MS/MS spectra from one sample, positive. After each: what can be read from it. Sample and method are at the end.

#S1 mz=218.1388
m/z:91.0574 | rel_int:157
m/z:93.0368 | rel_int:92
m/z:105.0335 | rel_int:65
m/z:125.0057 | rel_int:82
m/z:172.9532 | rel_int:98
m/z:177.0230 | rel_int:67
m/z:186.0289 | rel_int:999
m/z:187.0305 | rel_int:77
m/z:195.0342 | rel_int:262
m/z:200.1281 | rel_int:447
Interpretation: Ion formula probably C10H20NO4+. Elutes at 5.8 min.

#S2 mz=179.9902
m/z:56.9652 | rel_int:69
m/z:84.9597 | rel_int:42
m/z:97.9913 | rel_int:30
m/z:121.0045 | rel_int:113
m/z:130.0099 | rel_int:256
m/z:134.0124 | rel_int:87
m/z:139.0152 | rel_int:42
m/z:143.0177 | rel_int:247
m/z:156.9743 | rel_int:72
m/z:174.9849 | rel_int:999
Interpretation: Reads as inorganic or metal-containing ion. This scan alone may not settle the call. Confidence 0.78. Elutes at 3.6 min.

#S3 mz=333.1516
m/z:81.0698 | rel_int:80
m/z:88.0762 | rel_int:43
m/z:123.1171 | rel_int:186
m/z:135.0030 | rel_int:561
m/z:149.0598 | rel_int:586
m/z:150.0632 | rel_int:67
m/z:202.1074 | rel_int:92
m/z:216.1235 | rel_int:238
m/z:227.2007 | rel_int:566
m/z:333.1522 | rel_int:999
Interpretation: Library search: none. No formula scored well. Small ions: 123.1171 C9H15+, 88.0762 C4H10NO+, 81.0698 C6H9+. Elutes at 6.3 min.

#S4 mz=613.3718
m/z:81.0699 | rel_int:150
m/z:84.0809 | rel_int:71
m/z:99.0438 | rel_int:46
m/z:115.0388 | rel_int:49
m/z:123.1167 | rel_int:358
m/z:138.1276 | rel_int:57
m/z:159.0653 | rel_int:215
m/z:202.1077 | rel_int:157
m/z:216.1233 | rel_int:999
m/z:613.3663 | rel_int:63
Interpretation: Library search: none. No formula scored well. Small ions: 138.1276 C9H16N+, 123.1167 C9H15+, 84.0809 C5H10N+, 81.0699 C6H9+. Elutes at 4.9 min.

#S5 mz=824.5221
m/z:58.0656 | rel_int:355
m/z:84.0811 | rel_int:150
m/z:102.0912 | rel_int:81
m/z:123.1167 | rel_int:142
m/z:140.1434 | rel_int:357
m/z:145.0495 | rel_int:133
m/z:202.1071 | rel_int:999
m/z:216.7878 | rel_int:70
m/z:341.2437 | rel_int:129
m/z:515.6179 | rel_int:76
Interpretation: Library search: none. No formula scored well. Small ions: 140.1434 C9H18N+, 123.1167 C9H15+, 84.0811 C5H10N+, 58.0656 C3H8N+. Elutes at 4.6 min.

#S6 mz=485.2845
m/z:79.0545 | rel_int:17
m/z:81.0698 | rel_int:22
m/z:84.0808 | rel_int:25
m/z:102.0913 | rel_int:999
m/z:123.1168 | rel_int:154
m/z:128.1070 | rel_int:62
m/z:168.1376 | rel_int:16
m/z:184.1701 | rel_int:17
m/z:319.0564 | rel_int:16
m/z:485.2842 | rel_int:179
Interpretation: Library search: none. Formula candidates: C24H41N2O8+ (80% of fragment height). Small ions: 128.1070 C7H14NO+, 123.1168 C9H15+, 102.0913 C5H12NO+. Elutes at 3.8 min.

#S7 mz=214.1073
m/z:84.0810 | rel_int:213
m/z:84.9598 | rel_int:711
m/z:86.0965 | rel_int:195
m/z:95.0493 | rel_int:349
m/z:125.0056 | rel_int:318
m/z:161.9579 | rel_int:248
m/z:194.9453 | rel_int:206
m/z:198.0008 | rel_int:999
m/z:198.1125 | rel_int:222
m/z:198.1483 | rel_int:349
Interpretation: Ion formula probably C10H16NO4+. Some main peaks are unassigned, so the spectrum may be mixed. Elutes at 3.7 min.

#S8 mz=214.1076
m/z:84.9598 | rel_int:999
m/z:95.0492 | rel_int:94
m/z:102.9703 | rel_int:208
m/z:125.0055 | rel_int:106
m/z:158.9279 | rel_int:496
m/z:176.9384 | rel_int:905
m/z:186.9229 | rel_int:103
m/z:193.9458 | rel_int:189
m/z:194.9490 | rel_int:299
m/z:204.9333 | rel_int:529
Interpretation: Ion formula probably C10H16NO4+. The call may need more than this one scan. Some main peaks are unassigned, so the spectrum may be mixed. Elutes at 4.8 min.

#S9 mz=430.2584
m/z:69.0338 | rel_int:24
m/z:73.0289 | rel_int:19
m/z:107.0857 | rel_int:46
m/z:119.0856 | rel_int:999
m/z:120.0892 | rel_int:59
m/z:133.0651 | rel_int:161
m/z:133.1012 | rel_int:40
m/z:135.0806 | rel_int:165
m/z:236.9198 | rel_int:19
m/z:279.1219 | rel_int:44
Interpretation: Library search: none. Formula candidates: C25H36NO5+ (83% of fragment height). Assuming C25H36NO5+: assigned ions: 279.1219 C15H19O5+, 135.0806 C9H11O+, 133.1012 C10H13+, 133.0651 C9H9O+, 119.0856 C9H11+, 107.0857 C8H11+. Elutes at 5.8 min.

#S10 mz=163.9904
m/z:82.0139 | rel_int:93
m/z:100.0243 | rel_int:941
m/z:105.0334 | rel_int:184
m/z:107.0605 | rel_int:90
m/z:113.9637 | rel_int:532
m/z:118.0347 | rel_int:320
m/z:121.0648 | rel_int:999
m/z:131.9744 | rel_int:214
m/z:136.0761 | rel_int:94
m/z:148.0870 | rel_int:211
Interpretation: Likely iron adduct ion: FeC5H6N3+. This scan alone may not settle the call. Confidence 0.86. Elutes at 7.5 min.

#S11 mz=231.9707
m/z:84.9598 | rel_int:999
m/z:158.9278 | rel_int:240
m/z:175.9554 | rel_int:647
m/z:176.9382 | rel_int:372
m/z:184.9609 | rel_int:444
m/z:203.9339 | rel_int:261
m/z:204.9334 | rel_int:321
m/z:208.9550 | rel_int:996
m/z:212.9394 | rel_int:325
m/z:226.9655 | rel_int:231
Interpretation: Reads as inorganic or metal-containing ion. Confidence 0.80. Elutes at 4.6 min.

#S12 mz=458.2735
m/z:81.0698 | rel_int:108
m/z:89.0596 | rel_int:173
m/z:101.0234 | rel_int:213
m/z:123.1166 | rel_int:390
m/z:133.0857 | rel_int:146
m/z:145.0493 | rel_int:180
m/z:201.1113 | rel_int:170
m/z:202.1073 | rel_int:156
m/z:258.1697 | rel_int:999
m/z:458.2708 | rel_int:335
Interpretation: Ion formula probably C23H40NO8+. Another ion of the same compound would help confirm this. Confidence 0.53. Elutes at 3.9 min.
Fragment ions: 458.2708 = precursor; 258.1697 = C13H24NO4+; 202.1073 = C9H16NO4+; 201.1113 = C10H17O4+; 145.0493 = C6H9O4+; 133.0857 = C6H13O3+; 123.1166 = C9H15+; 101.0234 = C4H5O3+; 89.0596 = C4H9O2+; 81.0698 = C6H9+

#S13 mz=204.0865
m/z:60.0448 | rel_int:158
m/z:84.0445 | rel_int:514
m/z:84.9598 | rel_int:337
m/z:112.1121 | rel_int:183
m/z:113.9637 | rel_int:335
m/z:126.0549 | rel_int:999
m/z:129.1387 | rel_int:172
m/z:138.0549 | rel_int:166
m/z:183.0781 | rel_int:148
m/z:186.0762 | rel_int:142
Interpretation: Tentatively N-acetylglucosamine, CC(=O)NC1C(O)OC(CO)C(O)C1O or a related isomer (C8H15NO6, [M+H-H2O]+). Confidence 0.50. Elutes at 5.2 min.
Fragment ions: 186.0762 = C8H12NO4+; 138.0549 = C7H8NO2+; 126.0549 = C6H8NO2+; 84.0445 = C4H6NO+; 60.0448 = C2H6NO+
Candidates for C8H15NO6 [M+H-H2O]+, with the chance of each: 0.15 N-acetylglucosamine, CC(=O)NC1C(O)OC(CO)C(O)C1O; 0.85 other

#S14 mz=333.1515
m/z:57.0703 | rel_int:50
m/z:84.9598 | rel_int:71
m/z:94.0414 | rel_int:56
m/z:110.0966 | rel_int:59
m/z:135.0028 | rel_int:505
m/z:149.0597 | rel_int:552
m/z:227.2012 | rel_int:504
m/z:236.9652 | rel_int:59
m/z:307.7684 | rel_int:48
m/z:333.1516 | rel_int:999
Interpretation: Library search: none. No formula scored well. Small ions: 110.0966 C7H12N+, 57.0703 C4H9+. Elutes at 4.8 min.

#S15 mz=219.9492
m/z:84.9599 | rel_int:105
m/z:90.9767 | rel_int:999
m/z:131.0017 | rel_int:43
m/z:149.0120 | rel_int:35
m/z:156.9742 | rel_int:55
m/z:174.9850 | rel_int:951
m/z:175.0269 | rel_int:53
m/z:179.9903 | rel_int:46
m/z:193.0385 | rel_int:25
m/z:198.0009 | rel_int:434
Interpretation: Reads as inorganic or metal-containing ion. Confidence 0.80. Elutes at 5.0 min.

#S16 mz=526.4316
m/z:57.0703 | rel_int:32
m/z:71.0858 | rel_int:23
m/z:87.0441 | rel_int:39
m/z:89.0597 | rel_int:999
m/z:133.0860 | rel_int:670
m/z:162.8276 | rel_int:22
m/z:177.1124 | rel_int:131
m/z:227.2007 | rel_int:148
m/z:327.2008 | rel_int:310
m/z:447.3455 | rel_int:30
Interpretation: Ion C27H60NO8+, likely [M+NH4]+ of C27H56O8; structure open. Confidence 0.88. Elutes at 7.2 min.
Fragment ions: 327.2008 = C14H31O8+; 227.2007 = C14H27O2+
Candidates for C27H56O8 [M+NH4]+, with the chance of each: 0.18 CCCCCCCCCCCCCOCCOCCOCCOCCOCCOCCOCCO; 0.06 CCCCCCCCCCCC(C)OCCOCCOCCOCCOCCOCCOCCO (in silico); 0.76 other

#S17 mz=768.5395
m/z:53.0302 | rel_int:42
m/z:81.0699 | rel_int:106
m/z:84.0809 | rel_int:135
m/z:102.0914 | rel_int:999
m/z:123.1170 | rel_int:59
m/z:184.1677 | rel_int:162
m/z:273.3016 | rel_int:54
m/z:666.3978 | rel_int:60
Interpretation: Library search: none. No formula scored well. Small ions: 123.1170 C9H15+, 102.0914 C5H12NO+, 84.0809 C5H10N+, 81.0699 C6H9+. Elutes at 4.2 min.

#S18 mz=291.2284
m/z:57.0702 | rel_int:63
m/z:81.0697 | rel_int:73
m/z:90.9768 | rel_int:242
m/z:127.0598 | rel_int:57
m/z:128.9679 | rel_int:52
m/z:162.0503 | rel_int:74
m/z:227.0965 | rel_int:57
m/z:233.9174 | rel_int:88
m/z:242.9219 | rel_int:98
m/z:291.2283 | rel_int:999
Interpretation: Ion formula C17H32NaO2+; adduct and structure open. Another ion of the same compound would help confirm this. Elutes at 6.5 min.

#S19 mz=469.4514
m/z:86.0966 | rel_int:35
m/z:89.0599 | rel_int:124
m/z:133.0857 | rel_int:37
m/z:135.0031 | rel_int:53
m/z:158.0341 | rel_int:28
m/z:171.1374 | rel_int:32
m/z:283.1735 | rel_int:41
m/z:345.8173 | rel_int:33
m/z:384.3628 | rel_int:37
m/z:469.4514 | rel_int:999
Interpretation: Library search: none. No formula scored well. Small ions: 89.0599 C4H9O2+, 86.0966 C5H12N+. Elutes at 6.9 min.

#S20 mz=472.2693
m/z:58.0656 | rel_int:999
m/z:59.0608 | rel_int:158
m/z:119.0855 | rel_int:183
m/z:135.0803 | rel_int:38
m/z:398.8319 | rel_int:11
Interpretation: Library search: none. No formula scored well. Small ions: 119.0855 C9H11+, 59.0608 C2H7N2+, 58.0656 C3H8N+. Elutes at 5.5 min.

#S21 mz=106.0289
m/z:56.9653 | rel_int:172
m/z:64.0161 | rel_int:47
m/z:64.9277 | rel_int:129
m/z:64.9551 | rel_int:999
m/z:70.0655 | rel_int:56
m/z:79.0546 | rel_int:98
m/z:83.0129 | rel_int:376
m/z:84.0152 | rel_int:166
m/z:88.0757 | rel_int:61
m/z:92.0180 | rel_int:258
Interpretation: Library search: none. No formula scored well. Elutes at 7.0 min.

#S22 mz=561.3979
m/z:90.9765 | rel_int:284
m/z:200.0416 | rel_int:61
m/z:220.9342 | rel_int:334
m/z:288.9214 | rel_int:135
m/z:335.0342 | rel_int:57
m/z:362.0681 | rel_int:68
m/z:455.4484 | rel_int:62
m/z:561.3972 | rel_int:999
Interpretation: Ion formula probably C28H58NaO9+. Another ion of the same compound would help confirm this. Elutes at 6.8 min.

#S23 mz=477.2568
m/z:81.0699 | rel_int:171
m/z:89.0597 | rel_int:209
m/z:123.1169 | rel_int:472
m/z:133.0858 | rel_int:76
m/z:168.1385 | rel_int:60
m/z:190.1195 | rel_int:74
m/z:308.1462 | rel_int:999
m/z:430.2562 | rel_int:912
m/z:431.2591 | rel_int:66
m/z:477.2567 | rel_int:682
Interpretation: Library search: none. No formula scored well. Small ions: 168.1385 C10H18NO+, 123.1169 C9H15+, 89.0597 C4H9O2+, 81.0699 C6H9+. Elutes at 6.1 min.

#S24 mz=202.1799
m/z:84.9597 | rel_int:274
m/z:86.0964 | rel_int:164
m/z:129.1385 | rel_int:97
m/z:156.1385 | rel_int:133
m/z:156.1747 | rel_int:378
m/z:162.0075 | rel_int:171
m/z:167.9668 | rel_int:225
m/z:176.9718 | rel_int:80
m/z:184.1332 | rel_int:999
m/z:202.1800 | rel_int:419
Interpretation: Ion C11H24NO2+, likely [M+H]+ of C11H23NO2; structure open. Some main peaks are unassigned, so the spectrum may be mixed. Elutes at 5.7 min.

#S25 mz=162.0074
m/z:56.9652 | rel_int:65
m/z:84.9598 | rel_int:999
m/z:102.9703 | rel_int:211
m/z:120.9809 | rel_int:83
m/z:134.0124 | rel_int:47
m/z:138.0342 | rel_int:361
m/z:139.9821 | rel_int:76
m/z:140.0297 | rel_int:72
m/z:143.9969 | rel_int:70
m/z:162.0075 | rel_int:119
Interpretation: Reads as metal adduct ion. Confidence 0.64. Elutes at 4.5 min.

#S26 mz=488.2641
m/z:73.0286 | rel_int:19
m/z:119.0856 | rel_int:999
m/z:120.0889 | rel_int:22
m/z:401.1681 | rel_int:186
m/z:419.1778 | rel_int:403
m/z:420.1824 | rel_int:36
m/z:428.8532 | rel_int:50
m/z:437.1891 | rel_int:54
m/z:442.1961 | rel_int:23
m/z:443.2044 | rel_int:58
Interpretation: Ion formula probably C27H38NO7+. Confidence 0.66. Elutes at 6.0 min.
Fragment ions: 443.2044 = C25H31O7+; 119.0856 = C9H11+

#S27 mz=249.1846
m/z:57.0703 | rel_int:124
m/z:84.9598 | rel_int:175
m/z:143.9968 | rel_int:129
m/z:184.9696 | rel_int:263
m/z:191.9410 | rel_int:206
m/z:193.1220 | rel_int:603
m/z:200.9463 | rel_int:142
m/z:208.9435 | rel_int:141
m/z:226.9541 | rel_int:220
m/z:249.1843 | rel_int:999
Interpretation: Tentatively 3',5'-Bis(tert-butyl)-4'-hydroxyacetophenone, CC(=O)c1cc(C(C)(C)C)c(O)c(C(C)(C)C)c1 or a related isomer (C16H24O2, [M+H]+). Elutes at 6.3 min.

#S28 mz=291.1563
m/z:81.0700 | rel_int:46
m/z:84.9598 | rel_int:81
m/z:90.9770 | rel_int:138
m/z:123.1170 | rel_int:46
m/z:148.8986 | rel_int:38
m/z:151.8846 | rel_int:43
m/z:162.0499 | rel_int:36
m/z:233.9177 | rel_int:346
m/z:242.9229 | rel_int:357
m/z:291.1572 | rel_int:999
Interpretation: Ion formula C15H24NaO4+; adduct and structure open. Another ion of the same compound would help confirm this. Elutes at 5.6 min.

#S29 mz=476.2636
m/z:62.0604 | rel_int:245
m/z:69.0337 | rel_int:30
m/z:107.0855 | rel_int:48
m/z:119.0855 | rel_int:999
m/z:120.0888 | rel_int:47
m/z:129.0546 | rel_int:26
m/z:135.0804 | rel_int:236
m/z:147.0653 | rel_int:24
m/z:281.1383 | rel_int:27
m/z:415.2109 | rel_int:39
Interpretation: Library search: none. Formula candidates: C26H38NO7+ (92% of fragment height). Assuming C26H38NO7+: main product ions: 135.0804 C9H11O+, 119.0855 C9H11+, 107.0855 C8H11+. Elutes at 5.5 min.

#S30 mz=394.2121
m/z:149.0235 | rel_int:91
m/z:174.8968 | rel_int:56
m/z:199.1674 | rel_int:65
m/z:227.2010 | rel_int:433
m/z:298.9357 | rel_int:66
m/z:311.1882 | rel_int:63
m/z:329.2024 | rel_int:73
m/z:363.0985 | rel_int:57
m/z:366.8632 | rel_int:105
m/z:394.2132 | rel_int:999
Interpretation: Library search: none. No formula scored well. Elutes at 6.1 min.

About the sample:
Mass spectrometer: Q Exactive
Study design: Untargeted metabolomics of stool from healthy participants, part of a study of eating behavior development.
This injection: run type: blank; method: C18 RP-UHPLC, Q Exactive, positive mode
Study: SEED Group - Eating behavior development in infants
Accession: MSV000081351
